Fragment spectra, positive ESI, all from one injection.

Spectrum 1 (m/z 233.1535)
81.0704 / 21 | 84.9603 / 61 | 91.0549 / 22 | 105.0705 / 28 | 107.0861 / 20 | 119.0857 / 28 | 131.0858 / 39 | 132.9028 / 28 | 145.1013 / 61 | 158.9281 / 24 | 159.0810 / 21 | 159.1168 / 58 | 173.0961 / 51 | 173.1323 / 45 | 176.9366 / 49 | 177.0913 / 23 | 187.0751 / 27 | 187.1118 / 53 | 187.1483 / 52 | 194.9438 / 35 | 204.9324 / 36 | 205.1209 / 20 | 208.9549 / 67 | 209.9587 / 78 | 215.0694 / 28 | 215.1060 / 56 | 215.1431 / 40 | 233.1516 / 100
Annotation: Losses from the precursor: H2O to 215.1431, CH2O2 to 187.1483, C2H6O to 187.1118, C2H4O2 to 173.1323. Small ions: 173.1323 C13H17+, 159.1168 C12H15+, 145.1013 C11H13+, 131.0858 C10H11+, 119.0857 C9H11+. tR 0.5 min.

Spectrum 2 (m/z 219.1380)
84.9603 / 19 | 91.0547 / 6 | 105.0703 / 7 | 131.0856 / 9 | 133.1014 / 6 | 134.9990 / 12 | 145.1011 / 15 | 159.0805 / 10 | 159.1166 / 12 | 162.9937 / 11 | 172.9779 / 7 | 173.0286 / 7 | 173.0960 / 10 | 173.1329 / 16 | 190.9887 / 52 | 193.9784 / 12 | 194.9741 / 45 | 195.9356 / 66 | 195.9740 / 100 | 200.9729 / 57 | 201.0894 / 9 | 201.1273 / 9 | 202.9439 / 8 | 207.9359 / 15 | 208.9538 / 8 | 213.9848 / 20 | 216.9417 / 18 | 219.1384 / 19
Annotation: Ion formula C14H19O2+; adduct and structure open. A better scan would help confirm this. Some main peaks are unassigned, so the spectrum may be mixed. tR 0.5 min.

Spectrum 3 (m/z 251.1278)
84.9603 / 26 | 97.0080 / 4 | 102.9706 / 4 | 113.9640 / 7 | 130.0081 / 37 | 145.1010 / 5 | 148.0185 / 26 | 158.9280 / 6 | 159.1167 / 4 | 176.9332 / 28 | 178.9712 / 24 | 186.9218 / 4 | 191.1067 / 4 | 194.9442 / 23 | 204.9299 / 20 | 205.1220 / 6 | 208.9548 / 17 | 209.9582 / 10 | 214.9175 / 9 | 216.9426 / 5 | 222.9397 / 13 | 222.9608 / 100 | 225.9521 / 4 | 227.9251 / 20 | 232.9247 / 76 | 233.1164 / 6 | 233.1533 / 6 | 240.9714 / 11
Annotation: Tentative composition C14H19O4+. This ion alone may not settle the call. Some main peaks are unassigned, so the spectrum may be mixed. tR 0.5 min.

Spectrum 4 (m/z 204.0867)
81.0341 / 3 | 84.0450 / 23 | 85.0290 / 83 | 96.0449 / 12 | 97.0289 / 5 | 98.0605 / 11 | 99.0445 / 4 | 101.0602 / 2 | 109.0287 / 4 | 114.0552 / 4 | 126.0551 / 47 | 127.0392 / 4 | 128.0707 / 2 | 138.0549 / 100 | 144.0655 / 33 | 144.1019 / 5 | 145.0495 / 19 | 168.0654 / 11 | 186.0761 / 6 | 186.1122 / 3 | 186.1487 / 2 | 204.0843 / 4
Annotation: [M+H-H2O]+ of C8H15NO6; best candidate, uncertain: N-acetylglucosamine, CC(=O)NC1C(O)OC(CO)C(O)C1O. Confidence 0.56. tR 0.8 min.
Possible structures (probability): N-acetylglucosamine, CC(=O)NC1C(O)OC(CO)C(O)C1O as [M+H-H2O]+, p=0.56; N-Acetyl-glucopyranosylamine, CC(=O)NC1OC(CO)C(O)C(O)C1O as [M+H-H2O]+, p=0.09; CC1=NC2C(O1)OC(CO)C(O)C2O as [M+H]+, p=0.03; other, p=0.32
Peaks: m/z 186.0761 C8H12NO4+; m/z 168.0654 C8H10NO3+; m/z 145.0495 C6H9O4+; m/z 144.0655 C6H10NO3+; m/z 138.0549 C7H8NO2+; m/z 127.0392 C6H7O3+; m/z 126.0551 C6H8NO2+; m/z 109.0287 C6H5O2+; m/z 99.0445 C5H7O2+; m/z 98.0605 C5H8NO+; m/z 97.0289 C5H5O2+; m/z 96.0449 C5H6NO+; m/z 85.0290 C4H5O2+; m/z 84.0450 C4H6NO+

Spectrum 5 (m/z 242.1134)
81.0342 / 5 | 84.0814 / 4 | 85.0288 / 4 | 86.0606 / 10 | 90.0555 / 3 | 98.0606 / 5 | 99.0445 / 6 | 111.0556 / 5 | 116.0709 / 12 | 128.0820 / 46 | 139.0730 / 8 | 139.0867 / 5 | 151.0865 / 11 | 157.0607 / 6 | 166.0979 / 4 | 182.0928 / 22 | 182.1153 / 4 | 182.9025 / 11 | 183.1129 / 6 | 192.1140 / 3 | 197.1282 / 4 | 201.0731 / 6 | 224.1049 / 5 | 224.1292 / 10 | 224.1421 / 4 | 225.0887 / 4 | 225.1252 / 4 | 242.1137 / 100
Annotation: C10H16N3O4+; most likely C10H15N3O4 as [M+H]+. No structure assigned. Confidence 0.90. tR 0.8 min.
Peaks: m/z 242.1137 C10H16N3O4+ (precursor); m/z 183.1129 C9H15N2O2+; m/z 182.0928 C8H12N3O2+; m/z 166.0979 C8H12N3O+; m/z 157.0607 C6H9N2O3+; m/z 151.0865 C8H11N2O+; m/z 139.0867 C7H11N2O+; m/z 128.0820 C5H10N3O+; m/z 116.0709 C5H10NO2+; m/z 111.0556 C5H7N2O+; m/z 99.0445 C5H7O2+; m/z 98.0606 C5H8NO+; m/z 90.0555 C3H8NO2+; m/z 86.0606 C4H8NO+; m/z 85.0288 C4H5O2+; m/z 84.0814 C5H10N+; m/z 81.0342 C5H5O+

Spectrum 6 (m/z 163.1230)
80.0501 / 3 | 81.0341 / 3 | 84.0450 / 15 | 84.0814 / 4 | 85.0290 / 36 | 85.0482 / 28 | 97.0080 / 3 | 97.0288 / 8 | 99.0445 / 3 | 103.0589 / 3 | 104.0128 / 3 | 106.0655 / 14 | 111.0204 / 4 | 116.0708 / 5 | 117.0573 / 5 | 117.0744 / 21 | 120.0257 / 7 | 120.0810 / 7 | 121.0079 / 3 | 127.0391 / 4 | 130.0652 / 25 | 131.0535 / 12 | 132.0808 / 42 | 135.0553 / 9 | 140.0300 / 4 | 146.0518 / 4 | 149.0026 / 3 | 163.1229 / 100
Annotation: [M+H]+ of C10H14N2; best candidate, uncertain: Metanicotine, CNCCC=Cc1cccnc1. tR 0.8 min.

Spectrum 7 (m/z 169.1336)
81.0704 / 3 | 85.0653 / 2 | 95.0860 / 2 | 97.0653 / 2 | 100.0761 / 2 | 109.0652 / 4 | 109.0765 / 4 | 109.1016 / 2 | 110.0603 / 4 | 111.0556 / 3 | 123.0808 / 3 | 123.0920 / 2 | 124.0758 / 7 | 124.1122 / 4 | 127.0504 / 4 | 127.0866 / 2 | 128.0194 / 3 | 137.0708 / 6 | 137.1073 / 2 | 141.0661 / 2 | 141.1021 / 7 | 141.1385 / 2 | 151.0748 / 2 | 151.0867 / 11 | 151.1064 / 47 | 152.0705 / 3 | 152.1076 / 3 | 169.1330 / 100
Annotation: Tentative composition C9H17N2O+. This ion alone may not settle the call. tR 1.1 min.

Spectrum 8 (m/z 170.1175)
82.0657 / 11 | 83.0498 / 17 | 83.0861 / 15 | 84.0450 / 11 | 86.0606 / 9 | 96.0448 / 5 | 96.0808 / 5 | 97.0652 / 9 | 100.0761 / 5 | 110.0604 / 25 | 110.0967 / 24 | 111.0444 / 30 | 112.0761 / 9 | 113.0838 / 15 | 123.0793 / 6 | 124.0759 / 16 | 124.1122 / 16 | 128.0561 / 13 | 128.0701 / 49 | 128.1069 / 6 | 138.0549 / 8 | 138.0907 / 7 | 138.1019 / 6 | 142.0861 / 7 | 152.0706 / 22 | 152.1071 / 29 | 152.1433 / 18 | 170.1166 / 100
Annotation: C9H16NO2+; most likely C9H15NO2 as [M+H]+. No structure assigned. Confidence 0.83. tR 1.3 min.
Peaks: m/z 170.1166 C9H16NO2+ (precursor); m/z 152.1071 C9H14NO+; m/z 142.0861 C7H12NO2+; m/z 138.0907 C8H12NO+; m/z 128.1069 C7H14NO+; m/z 128.0701 C6H10NO2+; m/z 124.1122 C8H14N+; m/z 124.0759 C7H10NO+; m/z 112.0761 C6H10NO+; m/z 111.0444 C6H7O2+; m/z 110.0967 C7H12N+; m/z 110.0604 C6H8NO+; m/z 100.0761 C5H10NO+; m/z 97.0652 C6H9O+; m/z 96.0808 C6H10N+; m/z 96.0448 C5H6NO+; m/z 86.0606 C4H8NO+; m/z 84.0450 C4H6NO+; m/z 83.0861 C6H11+; m/z 83.0498 C5H7O+; m/z 82.0657 C5H8N+

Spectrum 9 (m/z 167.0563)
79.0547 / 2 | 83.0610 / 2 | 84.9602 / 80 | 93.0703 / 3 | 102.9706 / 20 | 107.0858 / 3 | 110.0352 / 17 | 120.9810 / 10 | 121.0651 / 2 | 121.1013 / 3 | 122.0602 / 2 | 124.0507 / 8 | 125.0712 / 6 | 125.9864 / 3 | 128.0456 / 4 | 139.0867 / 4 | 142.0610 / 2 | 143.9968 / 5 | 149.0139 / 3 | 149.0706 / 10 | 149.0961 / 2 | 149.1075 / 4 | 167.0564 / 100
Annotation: Tentative composition C6H7N4O2+. tR 1.4 min.

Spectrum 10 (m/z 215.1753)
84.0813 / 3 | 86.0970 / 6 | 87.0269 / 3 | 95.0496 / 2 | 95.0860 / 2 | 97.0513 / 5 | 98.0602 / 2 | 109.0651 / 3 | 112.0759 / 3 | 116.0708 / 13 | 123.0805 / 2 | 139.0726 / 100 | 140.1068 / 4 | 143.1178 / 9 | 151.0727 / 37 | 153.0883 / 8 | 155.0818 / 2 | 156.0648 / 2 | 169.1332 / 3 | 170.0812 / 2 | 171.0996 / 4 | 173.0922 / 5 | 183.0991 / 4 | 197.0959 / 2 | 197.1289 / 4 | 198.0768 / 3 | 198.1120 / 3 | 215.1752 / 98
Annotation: Small ions: 143.1178 C7H15N2O+, 116.0708 C5H10NO2+. tR 1.5 min.

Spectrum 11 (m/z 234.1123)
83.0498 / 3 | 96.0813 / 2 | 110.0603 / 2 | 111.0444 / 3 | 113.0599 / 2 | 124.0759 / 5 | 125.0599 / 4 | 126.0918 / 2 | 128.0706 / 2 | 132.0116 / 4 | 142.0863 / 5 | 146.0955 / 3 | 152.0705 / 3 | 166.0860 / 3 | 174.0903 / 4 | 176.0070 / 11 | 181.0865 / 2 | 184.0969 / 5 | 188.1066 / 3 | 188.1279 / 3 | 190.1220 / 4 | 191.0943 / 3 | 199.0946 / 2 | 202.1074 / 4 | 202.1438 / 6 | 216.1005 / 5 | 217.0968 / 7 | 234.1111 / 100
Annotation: Tentative composition C13H16NO3+. Confidence 0.79. tR 1.6 min.
Peaks: m/z 234.1111 C13H16NO3+ (precursor); m/z 191.0943 C11H13NO2+•; m/z 190.1220 C12H16NO+; m/z 188.1066 C12H14NO+; m/z 184.0969 C9H14NO3+; m/z 181.0865 C10H13O3+; m/z 166.0860 C9H12NO2+; m/z 152.0705 C8H10NO2+; m/z 146.0955 C10H12N+; m/z 142.0863 C7H12NO2+; m/z 128.0706 C6H10NO2+; m/z 126.0918 C7H12NO+; m/z 125.0599 C7H9O2+; m/z 124.0759 C7H10NO+; m/z 113.0599 C6H9O2+; m/z 111.0444 C6H7O2+; m/z 110.0603 C6H8NO+; m/z 96.0813 C6H10N+; m/z 83.0498 C5H7O+

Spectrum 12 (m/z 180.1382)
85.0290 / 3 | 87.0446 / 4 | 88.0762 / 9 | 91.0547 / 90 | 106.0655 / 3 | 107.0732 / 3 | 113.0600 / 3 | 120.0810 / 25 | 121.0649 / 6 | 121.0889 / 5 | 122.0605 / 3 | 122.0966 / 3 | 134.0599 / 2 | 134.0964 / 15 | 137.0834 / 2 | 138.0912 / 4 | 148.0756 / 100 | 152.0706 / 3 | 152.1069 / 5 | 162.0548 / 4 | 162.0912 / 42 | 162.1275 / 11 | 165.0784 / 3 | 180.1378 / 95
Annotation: Ion formula C11H18NO+; adduct and structure open. tR 1.9 min.

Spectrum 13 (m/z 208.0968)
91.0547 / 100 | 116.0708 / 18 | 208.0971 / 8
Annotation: C11H14NO3+; most likely C11H13NO3 as [M+H]+. No structure assigned. Confidence 0.77. tR 1.9 min.
Possible structures for C11H13NO3 [M+H]+ (probability): phenylacetylalanine, CC(NC(=O)Cc1ccccc1)C(=O)O, p=0.28; other, p=0.72
Peaks: m/z 208.0971 C11H14NO3+ (precursor); m/z 116.0708 C5H10NO2+; m/z 91.0547 C7H7+

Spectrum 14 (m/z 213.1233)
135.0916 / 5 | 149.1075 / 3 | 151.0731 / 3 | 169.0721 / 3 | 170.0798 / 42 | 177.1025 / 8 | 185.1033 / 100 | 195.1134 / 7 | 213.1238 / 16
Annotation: Ion formula C10H17N2O3+; adduct and structure open. This ion alone may not settle the call. tR 2.0 min.

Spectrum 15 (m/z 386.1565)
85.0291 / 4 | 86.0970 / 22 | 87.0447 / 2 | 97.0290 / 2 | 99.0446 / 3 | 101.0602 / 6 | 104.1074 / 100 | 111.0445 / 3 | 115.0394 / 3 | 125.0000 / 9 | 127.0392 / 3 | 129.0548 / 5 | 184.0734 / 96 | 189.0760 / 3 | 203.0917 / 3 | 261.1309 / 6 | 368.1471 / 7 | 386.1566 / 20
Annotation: A weak lead: LPC 6:1;O2, C14H28NO9P, [M+H]+. Confidence 0.71. tR 2.1 min.
Peaks: m/z 386.1566 C14H29NO9P+ (precursor); m/z 368.1471 C14H27NO8P+; m/z 184.0734 C5H15NO4P+; m/z 129.0548 C6H9O3+; m/z 125.0000 C2H6O4P+; m/z 104.1074 C5H14NO+; m/z 101.0602 C5H9O2+; m/z 86.0970 C5H12N+; m/z 85.0291 C4H5O2+

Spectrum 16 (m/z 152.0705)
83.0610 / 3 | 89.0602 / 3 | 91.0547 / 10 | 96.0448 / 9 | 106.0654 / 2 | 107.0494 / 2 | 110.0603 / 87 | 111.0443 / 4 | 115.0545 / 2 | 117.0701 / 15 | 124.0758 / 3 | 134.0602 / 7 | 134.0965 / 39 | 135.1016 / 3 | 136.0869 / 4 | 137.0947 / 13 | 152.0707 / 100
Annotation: [M+H]+ of C8H9NO2; best candidate, uncertain: Acetaminophen, CC(=O)Nc1ccc(O)cc1. Confidence 0.69. tR 2.2 min.
Possible structures for C8H9NO2 [M+H]+ (probability): Acetaminophen, CC(=O)Nc1ccc(O)cc1, p=0.69; other, p=0.31
Peaks: m/z 152.0707 C8H10NO2+ (precursor); m/z 134.0602 C8H8NO+; m/z 124.0758 C7H10NO+; m/z 111.0443 C6H7O2+; m/z 110.0603 C6H8NO+; m/z 96.0448 C5H6NO+; m/z 91.0547 C7H7+

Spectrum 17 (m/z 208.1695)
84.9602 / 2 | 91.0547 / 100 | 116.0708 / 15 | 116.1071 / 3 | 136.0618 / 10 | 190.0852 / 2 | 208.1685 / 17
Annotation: Tentative composition C13H22NO+. Confidence 0.83. tR 2.3 min.
Peaks: m/z 208.1685 C13H22NO+ (precursor); m/z 91.0547 C7H7+

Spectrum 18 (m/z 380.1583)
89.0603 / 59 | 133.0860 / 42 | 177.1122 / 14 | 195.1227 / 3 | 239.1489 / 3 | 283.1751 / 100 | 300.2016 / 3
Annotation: [M+NH4]+ of C12H26O10S; best candidate, uncertain: O=S(=O)(O)OCCOCCOCCOCCOCCOCCO. Confidence 0.63. tR 2.4 min.
Possible structures for C12H26O10S [M+NH4]+ (probability): O=S(=O)(O)OCCOCCOCCOCCOCCOCCO, p=0.63; other, p=0.37
Peaks: m/z 283.1751 C12H27O7+; m/z 177.1122 C8H17O4+; m/z 89.0603 C4H9O2+

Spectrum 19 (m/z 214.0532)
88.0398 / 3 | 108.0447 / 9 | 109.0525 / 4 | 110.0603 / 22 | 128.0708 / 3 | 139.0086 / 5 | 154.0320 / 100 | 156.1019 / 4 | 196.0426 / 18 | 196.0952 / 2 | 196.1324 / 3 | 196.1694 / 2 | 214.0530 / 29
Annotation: [M+H]+ of C9H11NO3S; best candidate, uncertain: N-(4-hydroxy-3-methylsulfinylphenyl)acetamide, CC(=O)Nc1ccc(O)c(S(C)=O)c1. Confidence 0.65. tR 2.5 min.
Possible structures for C9H11NO3S [M+H]+ (probability): N-(4-hydroxy-3-methylsulfinylphenyl)acetamide, CC(=O)Nc1ccc(O)c(S(C)=O)c1, p=0.65; other, p=0.35
Peaks: m/z 214.0530 C9H12NO3S+ (precursor); m/z 196.0426 C9H10NO2S+; m/z 154.0320 C7H8NOS+; m/z 110.0603 C6H8NO+; m/z 108.0447 C6H6NO+

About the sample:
Source given for the study: environmental samples
Mass spectrometer: Q Exactive
Preparation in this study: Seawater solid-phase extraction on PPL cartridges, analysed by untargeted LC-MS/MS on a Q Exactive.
Material: coastal sea water DOM
Extract: PPL solid-phase extraction
Project: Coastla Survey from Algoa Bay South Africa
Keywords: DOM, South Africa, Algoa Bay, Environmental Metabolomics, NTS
